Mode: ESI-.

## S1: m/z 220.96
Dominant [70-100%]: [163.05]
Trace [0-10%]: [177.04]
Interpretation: Ion formula probably C8H5Cl2O3-. What was isolated is the M+2 isotope of that ion. tR 24.9 min. Energy setting: 35.

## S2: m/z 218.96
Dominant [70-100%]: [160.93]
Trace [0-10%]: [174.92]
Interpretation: Ion formula C8H5Cl2O3-; adduct and structure open. A better scan would help confirm this. tR 25.0 min. Energy setting: 35.

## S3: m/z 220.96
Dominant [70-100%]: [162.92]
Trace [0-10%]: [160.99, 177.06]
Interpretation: Ion formula C8H5Cl2O3-; adduct and structure open. What was isolated is the M+2 isotope of that ion. tR 25.0 min. Energy setting: 35.

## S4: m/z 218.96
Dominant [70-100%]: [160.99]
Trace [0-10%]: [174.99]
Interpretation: Ion formula C8H5Cl2O3-; adduct and structure open. A better scan would help confirm this. tR 24.9 min. Energy setting: 35.

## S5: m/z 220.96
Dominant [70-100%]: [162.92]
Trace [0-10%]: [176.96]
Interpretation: Ion formula probably C8H5Cl2O3-. What was isolated is the M+2 isotope of that ion. tR 25.0 min. Energy setting: 35.

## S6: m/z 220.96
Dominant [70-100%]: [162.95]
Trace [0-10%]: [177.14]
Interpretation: Ion formula C8H5Cl2O3-; adduct and structure open. What was isolated is the M+2 isotope of that ion. tR 25.0 min. Energy setting: 35.

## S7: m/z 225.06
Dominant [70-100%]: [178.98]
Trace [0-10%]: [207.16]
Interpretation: Ion formula probably C7H13O8-. A better scan would help confirm this. tR 25.0 min. Energy setting: 35.

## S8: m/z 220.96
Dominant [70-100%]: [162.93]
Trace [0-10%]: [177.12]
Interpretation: Ion formula C8H5Cl2O3-; adduct and structure open. What was isolated is the M+2 isotope of that ion. tR 25.1 min. Energy setting: 35.

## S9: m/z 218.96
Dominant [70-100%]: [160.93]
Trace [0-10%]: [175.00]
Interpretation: Ion formula C8H5Cl2O3-; adduct and structure open. A better scan would help confirm this. tR 25.0 min. Energy setting: 35.

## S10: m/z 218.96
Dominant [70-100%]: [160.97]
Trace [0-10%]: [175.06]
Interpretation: Ion formula C8H5Cl2O3-; adduct and structure open. A better scan would help confirm this. tR 25.1 min. Energy setting: 35.

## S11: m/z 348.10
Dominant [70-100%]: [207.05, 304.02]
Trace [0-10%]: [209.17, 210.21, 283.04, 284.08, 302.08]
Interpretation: Tentatively Ampicillin, CC1(C)SC2C(NC(=O)C(N)c3ccccc3)C(=O)N2C1C(=O)O or a related isomer (C16H19N3O4S, [M-H]-). A better scan would help confirm this. tR 24.8 min. Energy setting: 35.
Structure candidates for C16H19N3O4S [M-H]-, most likely first: Ampicillin, CC1(C)SC2C(NC(=O)C(N)c3ccccc3)C(=O)N2C1C(=O)O: 56%; CC1(C)SC2CN(NC(=O)Cc3ccccc3)C(=O)N2C1C(=O)O: 6%; Penicillin T, CC1(C)SC2C(NC(=O)Cc3ccc(N)cc3)C(=O)N2C1C(=O)O: 6%; cephradine, CC1=C(C(=O)O)N2C(=O)C(NC(=O)C(N)C3=CCC=CC3)C2SC1: 4%; something else: 28%

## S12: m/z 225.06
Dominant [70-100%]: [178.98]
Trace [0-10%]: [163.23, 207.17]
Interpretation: Ion formula probably C7H13O8-. A better scan would help confirm this. tR 25.0 min. Energy setting: 35.

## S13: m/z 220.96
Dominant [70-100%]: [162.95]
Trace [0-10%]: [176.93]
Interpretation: Ion formula C8H5Cl2O3-; adduct and structure open. What was isolated is the M+2 isotope of that ion. tR 24.9 min. Energy setting: 35.

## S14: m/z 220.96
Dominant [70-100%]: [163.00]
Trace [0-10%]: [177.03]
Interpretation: Ion formula C8H5Cl2O3-; adduct and structure open. What was isolated is the M+2 isotope of that ion. tR 24.9 min. Energy setting: 35.

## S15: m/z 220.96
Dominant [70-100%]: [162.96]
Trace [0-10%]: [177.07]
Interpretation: Ion formula C8H5Cl2O3-; adduct and structure open. What was isolated is the M+2 isotope of that ion. tR 24.9 min. Energy setting: 35.

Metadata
Listed for the study as a whole: Jatropha curcas, blank sample
Acquired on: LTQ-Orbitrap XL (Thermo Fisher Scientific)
Sample: dev stage: stage 1 (female flower-buds); isolate: KDRI2022_SE15_JC0001; tissue: fruit; organism: Jatropha curcas
Project: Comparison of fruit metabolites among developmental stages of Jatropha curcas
